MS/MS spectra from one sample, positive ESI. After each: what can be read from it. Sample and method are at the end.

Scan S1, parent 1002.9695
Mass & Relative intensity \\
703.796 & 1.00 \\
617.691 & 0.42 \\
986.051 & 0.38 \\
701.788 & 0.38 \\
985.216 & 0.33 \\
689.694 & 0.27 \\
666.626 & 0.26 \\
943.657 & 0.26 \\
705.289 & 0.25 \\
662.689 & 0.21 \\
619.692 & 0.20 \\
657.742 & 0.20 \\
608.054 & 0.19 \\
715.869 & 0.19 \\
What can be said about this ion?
Tentative composition C65H128NO5+. A better scan would help confirm this. Observed at 76.4 min.

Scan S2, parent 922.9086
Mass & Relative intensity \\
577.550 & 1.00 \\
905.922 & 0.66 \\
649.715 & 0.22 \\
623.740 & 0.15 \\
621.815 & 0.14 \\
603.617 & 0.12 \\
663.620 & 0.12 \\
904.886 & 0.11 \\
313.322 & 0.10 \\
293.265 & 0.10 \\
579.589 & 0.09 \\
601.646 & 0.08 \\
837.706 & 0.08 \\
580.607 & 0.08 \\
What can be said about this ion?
Tentative composition C59H120NO5+. A better scan would help confirm this. Observed at 77.3 min.

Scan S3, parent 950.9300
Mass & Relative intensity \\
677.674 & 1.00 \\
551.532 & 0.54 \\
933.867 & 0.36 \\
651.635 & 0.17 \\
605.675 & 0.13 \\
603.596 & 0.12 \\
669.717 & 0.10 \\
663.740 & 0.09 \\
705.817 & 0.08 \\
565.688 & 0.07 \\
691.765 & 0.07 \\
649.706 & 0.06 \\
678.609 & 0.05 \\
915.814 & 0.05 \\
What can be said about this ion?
Tentative composition C61H122NO5+. The selected precursor is its M+2 isotope peak. Observed at 76.0 min.

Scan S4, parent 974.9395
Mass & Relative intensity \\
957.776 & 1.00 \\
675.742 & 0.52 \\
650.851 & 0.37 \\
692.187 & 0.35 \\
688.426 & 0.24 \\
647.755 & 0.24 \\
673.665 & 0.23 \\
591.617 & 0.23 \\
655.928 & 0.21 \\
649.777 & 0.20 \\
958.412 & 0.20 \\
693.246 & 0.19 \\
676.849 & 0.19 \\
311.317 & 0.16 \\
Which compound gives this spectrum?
Tentative composition C63H124NO5+. Observed at 75.2 min.

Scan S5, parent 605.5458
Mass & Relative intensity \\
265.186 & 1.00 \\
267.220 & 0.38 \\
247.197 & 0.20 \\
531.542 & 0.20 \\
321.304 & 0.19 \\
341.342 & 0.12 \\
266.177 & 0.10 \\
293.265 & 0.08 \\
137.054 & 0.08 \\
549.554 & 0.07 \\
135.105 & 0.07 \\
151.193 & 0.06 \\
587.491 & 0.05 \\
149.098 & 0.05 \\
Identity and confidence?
Tentative composition C39H73O4+. A better scan would help confirm this. Observed at 74.8 min.

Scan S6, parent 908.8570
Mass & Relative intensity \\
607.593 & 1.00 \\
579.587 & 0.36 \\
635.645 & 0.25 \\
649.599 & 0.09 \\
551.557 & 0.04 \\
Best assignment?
Composition C57H114NO6+; not identified further. Observed at 75.1 min.

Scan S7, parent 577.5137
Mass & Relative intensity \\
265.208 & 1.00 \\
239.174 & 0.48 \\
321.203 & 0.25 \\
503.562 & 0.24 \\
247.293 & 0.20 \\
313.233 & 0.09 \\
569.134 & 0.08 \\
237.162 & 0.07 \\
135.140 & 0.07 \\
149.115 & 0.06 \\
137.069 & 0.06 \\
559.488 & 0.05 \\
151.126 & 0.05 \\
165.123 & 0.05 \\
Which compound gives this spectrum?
Tentative composition C37H69O4+. A better scan would help confirm this. Observed at 75.4 min.

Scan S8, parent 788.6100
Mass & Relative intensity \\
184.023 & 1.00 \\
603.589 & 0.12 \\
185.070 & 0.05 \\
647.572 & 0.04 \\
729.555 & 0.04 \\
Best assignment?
Tentative composition C44H87NO8P+. A better scan would help confirm this. Observed at 76.9 min.
Annotated peaks: 184.023: C7H6NO5+

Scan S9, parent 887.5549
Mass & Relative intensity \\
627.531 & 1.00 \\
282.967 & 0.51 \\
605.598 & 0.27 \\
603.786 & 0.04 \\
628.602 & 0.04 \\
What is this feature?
Likely formula C45H85O13P ([M+Na]+, ion C45H85NaO13P+). Class: Glycerophospholipids. A better scan would help confirm this. Observed at 77.4 min.
Annotated peaks: 605.598: C44H77+ | 627.531: C41H71O4+

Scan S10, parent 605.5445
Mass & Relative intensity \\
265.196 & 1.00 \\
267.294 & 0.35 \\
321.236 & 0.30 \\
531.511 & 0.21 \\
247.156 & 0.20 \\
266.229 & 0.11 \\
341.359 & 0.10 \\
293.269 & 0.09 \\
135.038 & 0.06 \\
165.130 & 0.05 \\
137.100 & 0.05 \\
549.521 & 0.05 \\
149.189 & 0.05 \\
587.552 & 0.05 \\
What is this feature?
Composition C39H73O4+; not identified further. A better scan would help confirm this. Observed at 75.8 min.

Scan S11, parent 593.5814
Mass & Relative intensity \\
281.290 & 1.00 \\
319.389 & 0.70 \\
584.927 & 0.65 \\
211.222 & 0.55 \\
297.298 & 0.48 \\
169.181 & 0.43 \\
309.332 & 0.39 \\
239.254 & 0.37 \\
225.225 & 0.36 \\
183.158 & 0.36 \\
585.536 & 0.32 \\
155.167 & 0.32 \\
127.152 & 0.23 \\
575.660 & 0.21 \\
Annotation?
Tentative composition C39H77O3+. A better scan would help confirm this. Some main peaks are unassigned, so the spectrum may be mixed. Observed at 75.0 min.

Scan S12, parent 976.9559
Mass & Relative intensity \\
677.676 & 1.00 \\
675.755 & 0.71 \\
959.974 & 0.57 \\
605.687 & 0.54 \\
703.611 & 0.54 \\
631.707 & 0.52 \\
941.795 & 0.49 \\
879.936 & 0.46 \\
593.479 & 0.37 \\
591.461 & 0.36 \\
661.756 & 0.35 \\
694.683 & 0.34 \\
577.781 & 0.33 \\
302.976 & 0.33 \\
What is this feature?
Tentative composition C63H126NO5+. Observed at 77.0 min.

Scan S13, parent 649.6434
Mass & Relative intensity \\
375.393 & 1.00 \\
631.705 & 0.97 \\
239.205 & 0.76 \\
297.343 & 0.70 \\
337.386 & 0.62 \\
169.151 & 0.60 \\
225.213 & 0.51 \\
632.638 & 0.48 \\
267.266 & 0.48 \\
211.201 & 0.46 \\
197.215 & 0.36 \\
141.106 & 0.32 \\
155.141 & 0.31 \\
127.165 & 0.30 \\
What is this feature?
Tentative composition C43H85O3+. A better scan would help confirm this. Some main peaks are unassigned, so the spectrum may be mixed. Observed at 76.0 min.

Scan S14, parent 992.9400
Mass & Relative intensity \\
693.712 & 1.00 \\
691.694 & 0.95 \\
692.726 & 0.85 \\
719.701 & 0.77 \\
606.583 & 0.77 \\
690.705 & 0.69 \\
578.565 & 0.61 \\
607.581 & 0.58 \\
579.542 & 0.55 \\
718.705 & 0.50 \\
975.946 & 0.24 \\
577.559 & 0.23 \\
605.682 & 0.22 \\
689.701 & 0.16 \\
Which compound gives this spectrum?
Tentative composition C63H124NO6+. The selected precursor is its M+2 isotope peak. Observed at 75.2 min.

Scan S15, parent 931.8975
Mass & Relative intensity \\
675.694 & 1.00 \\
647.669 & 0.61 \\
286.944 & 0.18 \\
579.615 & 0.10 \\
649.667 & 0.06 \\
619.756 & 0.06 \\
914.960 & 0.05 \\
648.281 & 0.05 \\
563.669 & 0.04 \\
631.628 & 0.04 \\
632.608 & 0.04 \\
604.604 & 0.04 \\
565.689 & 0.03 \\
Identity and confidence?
Tentative composition C61H119O5+. Observed at 76.1 min.
Annotated peaks: 675.694: C46H91O2+

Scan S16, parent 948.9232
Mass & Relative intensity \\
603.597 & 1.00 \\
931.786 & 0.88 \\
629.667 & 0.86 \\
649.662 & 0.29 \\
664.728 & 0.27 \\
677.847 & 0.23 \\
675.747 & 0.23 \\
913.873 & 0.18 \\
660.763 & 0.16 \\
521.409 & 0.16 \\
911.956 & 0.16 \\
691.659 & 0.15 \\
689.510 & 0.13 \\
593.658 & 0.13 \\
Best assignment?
Tentative composition C61H122NO5+. A better scan would help confirm this. Observed at 76.9 min.

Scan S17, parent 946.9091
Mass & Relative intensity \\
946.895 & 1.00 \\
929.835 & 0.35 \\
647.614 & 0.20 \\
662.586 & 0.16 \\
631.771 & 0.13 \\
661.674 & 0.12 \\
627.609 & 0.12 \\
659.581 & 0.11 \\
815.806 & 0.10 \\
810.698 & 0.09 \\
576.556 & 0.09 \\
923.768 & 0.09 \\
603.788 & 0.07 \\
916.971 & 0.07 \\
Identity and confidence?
Tentative composition C61H120NO5+. A better scan would help confirm this. Observed at 75.4 min.

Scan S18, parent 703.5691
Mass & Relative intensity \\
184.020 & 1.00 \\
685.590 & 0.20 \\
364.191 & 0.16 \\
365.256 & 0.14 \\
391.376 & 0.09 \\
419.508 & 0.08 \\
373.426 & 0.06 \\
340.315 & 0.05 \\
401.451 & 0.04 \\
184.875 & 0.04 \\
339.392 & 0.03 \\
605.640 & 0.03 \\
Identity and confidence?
Tentative composition C39H80N2O6P+. A better scan would help confirm this. Observed at 77.5 min.

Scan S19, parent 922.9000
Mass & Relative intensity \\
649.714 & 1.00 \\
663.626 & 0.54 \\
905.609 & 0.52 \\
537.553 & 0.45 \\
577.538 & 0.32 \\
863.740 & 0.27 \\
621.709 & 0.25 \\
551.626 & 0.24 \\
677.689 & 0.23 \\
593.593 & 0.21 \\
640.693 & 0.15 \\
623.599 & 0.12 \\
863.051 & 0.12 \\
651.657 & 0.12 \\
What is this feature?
Tentative composition C59H118NO5+. The selected precursor is its M+2 isotope peak. Observed at 74.8 min.

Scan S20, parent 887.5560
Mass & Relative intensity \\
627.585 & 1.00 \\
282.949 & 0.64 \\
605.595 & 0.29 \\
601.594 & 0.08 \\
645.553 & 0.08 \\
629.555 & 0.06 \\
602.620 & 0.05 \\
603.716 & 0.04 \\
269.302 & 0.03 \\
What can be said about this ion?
Composition C45H85NaO13P+; not identified further. A better scan would help confirm this. Observed at 76.4 min.

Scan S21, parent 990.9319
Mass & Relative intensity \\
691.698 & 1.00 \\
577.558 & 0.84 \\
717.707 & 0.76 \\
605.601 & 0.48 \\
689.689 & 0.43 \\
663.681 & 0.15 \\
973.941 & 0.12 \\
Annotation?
Composition C63H124NO6+; not identified further. A better scan would help confirm this. Observed at 75.1 min.

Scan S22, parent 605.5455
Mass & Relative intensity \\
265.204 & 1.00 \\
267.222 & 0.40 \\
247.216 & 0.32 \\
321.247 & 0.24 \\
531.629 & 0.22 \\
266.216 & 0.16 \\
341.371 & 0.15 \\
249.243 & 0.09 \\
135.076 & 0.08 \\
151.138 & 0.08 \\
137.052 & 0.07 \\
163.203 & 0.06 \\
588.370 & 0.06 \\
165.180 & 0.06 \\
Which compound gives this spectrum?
Tentative composition C39H73O4+. Observed at 76.8 min.

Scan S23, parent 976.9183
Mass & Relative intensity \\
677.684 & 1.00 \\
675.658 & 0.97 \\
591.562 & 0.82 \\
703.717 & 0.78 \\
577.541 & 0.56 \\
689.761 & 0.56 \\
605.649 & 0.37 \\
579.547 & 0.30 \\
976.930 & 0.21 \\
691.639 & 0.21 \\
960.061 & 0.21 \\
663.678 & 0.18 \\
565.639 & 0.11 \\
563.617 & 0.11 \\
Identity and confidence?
Tentative composition C62H122NO6+. Observed at 74.8 min.

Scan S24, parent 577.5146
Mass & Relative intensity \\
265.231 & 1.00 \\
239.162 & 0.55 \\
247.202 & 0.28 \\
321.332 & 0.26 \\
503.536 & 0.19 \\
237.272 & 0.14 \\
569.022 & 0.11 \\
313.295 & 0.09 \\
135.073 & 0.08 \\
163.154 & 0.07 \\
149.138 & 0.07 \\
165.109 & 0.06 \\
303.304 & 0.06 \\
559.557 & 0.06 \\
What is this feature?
Tentative composition C37H69O4+. Observed at 76.5 min.

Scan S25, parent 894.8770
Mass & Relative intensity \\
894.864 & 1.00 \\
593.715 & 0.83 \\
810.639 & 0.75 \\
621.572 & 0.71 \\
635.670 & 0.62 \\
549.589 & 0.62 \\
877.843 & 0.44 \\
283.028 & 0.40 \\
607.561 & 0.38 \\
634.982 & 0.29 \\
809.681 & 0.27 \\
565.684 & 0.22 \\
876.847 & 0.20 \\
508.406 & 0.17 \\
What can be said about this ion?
Tentative composition C57H116NO5+. Observed at 76.2 min.

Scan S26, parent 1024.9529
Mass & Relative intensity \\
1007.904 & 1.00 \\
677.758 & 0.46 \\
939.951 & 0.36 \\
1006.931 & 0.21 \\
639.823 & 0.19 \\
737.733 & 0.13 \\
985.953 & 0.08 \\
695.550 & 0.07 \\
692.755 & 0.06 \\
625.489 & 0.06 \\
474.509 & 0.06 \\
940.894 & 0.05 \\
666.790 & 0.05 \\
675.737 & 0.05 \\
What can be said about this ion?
Tentative composition C67H126NO5+. A better scan would help confirm this. Observed at 75.7 min.

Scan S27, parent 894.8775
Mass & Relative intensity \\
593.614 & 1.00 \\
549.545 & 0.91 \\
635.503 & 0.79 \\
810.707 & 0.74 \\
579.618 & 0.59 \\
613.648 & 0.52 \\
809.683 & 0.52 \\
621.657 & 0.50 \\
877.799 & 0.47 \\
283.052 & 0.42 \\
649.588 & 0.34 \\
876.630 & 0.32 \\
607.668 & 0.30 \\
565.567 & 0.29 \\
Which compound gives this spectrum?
Tentative composition C57H116NO5+. Observed at 77.2 min.

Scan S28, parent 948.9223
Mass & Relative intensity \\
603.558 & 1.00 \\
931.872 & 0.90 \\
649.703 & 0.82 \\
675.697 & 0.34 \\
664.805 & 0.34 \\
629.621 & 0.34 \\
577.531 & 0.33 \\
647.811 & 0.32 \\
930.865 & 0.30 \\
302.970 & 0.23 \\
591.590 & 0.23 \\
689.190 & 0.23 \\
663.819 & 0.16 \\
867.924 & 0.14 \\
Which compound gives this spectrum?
Tentative composition C61H122NO5+. A better scan would help confirm this. Observed at 75.8 min.

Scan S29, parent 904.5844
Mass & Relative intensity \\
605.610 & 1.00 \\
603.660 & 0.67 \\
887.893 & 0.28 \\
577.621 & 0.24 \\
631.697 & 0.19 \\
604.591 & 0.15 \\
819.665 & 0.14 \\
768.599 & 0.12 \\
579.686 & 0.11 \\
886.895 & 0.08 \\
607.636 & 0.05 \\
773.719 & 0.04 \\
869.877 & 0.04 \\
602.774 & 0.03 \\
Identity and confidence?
Likely the lipid PI 38:4 (C47H83O13P, [M+NH4]+). Observed at 76.6 min.

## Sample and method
Organism: Homo sapiens
Mass spectrometer: LTQ Orbitrap Velos
Preparation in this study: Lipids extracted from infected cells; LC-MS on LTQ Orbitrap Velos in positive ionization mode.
Sample: dose: MOI 5; method: lipidomics, positive ionization, LTQ Orbitrap Velos; time: 24 h post-infection; strain: 2B4; treatment: icSARS-CoV delta ORF6 mutant infection; material: cells
Dataset: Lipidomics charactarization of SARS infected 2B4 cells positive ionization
Tags: proteomics
